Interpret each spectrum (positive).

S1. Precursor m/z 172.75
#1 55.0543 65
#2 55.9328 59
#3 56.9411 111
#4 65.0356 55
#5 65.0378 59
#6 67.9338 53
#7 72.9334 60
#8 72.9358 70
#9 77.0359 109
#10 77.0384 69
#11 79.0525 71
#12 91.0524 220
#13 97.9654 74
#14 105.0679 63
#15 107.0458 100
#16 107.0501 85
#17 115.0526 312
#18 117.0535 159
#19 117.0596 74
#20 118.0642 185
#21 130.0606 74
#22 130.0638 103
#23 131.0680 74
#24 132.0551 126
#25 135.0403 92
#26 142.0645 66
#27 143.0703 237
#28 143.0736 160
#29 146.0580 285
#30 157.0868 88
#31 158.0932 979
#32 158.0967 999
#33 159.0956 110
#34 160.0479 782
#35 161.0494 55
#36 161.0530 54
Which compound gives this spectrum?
No confident formula. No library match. It comes off at 12.1 min.

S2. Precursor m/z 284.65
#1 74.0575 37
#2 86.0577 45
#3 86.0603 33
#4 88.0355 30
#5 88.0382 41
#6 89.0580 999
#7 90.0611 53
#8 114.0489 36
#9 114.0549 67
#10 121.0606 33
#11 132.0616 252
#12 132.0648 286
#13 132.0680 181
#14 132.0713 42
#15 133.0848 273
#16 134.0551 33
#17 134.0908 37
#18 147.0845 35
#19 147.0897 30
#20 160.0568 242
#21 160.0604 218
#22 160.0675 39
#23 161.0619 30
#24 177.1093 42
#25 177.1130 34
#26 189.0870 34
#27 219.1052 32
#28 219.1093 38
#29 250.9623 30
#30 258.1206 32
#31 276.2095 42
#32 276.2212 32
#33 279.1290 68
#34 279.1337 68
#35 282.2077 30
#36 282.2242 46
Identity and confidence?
No confident formula. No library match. It comes off at 12.1 min.

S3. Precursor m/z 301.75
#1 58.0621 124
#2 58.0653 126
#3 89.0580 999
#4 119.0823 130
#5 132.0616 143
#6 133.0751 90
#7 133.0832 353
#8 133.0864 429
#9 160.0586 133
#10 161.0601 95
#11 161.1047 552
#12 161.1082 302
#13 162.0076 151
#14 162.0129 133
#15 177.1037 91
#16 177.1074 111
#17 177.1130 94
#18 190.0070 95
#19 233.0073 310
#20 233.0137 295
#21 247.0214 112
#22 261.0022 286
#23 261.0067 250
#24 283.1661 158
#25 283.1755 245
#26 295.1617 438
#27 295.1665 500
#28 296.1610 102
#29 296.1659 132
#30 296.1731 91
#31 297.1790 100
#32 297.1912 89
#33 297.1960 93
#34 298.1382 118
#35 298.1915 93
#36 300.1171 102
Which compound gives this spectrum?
Low-mass fragments fit 58.0653 C3H8N+. No confident formula. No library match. It comes off at 12.1 min.

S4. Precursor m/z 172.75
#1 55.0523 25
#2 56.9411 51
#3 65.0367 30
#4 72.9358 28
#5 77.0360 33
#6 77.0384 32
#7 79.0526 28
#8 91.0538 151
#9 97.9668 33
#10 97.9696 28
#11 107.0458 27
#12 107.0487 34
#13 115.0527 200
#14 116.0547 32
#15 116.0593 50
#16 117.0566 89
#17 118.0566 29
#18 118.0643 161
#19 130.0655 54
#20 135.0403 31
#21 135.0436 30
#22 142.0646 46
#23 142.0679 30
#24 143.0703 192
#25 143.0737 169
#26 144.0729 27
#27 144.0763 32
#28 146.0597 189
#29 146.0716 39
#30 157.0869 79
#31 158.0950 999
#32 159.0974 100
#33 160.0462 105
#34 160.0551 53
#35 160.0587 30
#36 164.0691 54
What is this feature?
No confident formula. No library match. It comes off at 12.1 min.

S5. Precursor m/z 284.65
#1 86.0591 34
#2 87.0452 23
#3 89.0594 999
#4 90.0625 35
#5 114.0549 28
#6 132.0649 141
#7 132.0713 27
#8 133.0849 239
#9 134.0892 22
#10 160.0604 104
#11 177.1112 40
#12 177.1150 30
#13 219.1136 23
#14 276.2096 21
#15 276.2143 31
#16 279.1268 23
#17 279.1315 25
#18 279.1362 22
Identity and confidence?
No confident formula. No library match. It comes off at 12.1 min.

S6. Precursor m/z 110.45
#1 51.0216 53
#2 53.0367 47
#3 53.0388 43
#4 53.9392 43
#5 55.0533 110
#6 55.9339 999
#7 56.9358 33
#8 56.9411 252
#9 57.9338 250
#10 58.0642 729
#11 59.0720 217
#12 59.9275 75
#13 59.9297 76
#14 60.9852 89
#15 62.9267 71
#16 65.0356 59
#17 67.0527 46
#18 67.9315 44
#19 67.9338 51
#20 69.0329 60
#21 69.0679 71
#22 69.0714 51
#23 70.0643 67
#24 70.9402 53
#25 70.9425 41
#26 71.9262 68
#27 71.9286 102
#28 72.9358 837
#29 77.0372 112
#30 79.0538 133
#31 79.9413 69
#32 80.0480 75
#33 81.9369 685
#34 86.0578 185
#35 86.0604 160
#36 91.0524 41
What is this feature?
No confident formula. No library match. It comes off at 12.1 min.

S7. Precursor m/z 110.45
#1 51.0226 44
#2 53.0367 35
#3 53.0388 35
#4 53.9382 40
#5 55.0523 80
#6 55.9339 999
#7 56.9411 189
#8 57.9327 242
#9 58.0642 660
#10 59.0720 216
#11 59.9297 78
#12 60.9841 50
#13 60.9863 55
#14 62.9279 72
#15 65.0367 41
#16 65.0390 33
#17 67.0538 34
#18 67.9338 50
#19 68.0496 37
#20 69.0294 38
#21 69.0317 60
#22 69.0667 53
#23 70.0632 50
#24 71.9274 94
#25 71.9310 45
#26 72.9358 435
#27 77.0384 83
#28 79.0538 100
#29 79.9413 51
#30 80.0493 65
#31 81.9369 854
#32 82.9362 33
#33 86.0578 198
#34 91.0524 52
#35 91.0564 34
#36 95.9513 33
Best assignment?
No confident formula. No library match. It comes off at 12.1 min.

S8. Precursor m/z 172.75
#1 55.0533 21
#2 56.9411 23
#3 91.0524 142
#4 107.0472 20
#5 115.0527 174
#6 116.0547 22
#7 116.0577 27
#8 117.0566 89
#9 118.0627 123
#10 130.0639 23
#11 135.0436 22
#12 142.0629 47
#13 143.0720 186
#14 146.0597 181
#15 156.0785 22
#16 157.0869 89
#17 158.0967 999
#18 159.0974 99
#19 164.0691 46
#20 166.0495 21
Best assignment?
No confident formula. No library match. It comes off at 12.1 min.

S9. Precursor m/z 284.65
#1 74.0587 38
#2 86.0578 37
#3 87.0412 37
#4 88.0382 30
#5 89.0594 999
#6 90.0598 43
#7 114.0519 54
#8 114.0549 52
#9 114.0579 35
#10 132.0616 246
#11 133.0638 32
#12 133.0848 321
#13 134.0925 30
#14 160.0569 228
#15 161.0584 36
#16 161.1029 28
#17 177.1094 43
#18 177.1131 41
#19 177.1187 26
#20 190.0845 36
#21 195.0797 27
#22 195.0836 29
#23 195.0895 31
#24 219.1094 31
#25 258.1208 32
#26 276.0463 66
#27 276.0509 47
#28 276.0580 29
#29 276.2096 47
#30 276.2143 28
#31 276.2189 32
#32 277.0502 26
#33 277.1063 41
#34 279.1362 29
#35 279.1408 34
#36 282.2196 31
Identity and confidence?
No confident formula. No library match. It comes off at 12.1 min.

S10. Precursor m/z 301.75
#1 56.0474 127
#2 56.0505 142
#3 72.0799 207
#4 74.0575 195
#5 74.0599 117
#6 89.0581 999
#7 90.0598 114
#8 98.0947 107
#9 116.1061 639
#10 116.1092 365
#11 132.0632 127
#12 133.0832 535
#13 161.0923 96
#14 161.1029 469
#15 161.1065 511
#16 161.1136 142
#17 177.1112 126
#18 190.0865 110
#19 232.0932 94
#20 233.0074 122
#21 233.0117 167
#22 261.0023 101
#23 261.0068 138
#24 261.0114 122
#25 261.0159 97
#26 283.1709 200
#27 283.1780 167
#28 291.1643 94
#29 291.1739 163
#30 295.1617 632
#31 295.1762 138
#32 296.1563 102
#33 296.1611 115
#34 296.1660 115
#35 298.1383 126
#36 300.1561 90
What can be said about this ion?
Low-mass fragments fit 74.0599 C3H8NO+. No confident formula. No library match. It comes off at 12.1 min.

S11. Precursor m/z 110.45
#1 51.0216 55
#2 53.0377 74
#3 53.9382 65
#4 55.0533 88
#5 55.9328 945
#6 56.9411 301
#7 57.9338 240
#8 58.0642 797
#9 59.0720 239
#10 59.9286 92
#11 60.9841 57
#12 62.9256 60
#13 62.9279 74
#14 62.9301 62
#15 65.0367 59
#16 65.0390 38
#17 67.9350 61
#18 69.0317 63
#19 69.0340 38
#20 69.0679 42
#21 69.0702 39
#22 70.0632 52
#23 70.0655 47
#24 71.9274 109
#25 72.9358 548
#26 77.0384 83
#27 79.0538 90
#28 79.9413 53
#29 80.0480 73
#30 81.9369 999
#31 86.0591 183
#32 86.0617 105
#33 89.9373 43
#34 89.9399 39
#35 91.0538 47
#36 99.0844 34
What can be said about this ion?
No confident formula. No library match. It comes off at 12.1 min.

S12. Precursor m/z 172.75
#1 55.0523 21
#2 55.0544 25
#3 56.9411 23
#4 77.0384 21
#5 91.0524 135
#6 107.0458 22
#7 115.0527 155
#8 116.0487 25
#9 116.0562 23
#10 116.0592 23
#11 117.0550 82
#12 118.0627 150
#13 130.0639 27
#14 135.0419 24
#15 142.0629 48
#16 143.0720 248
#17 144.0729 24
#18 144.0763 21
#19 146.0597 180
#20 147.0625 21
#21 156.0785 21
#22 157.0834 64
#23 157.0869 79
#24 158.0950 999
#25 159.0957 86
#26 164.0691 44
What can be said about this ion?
No confident formula. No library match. It comes off at 12.1 min.

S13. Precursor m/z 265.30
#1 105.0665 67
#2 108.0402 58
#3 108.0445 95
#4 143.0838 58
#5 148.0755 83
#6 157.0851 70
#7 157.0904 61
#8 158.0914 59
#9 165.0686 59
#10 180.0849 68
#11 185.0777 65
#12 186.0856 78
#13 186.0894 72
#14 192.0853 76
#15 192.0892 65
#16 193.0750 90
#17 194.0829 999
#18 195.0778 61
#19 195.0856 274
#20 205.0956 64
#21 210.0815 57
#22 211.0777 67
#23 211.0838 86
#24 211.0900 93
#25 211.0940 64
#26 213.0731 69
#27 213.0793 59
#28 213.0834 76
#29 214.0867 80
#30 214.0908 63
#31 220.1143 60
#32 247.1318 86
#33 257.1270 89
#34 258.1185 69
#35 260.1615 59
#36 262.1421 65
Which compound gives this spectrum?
No confident formula. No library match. It comes off at 12.1 min.

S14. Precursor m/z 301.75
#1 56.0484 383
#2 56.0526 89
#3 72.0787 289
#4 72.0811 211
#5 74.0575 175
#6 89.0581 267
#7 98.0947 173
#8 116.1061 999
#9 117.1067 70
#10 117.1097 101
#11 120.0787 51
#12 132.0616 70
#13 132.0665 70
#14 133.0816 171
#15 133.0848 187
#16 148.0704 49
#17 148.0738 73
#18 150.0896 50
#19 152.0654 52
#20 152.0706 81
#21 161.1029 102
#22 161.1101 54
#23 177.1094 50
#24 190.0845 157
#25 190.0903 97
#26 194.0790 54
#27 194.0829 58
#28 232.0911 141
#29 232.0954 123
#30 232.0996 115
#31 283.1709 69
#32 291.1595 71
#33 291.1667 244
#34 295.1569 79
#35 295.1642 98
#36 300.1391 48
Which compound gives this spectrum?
Low-mass fragments fit 72.0811 C4H10N+. No confident formula. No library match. It comes off at 12.1 min.

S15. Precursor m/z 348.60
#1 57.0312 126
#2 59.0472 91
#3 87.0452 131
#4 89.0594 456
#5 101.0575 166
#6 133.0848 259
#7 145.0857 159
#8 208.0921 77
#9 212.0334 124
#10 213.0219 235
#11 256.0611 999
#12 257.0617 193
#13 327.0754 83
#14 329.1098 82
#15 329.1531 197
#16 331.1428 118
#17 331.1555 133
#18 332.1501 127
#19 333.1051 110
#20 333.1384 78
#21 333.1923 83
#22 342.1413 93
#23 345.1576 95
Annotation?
Low-mass fragments fit 89.0594 C4H9O2+. Commonly read as 89.0594 (polyethylene glycol unit), though other structures fit. No confident formula. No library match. It comes off at 12.1 min.

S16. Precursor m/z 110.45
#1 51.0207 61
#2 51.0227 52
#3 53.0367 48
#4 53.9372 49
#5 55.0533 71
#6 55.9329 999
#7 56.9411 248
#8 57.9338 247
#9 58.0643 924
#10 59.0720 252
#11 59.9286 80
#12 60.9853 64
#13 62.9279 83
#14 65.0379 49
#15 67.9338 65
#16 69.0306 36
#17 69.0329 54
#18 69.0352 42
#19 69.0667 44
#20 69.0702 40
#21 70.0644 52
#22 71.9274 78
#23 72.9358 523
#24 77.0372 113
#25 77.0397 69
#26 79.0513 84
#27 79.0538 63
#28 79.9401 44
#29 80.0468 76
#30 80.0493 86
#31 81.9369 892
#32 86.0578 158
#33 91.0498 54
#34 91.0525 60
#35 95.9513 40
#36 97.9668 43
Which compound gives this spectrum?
No confident formula. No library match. It comes off at 12.1 min.

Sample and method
Species named by the depositors: Water
Method: in-house method, reversed-phase LC-HRMS
Material: river water passive sampler extract
Repository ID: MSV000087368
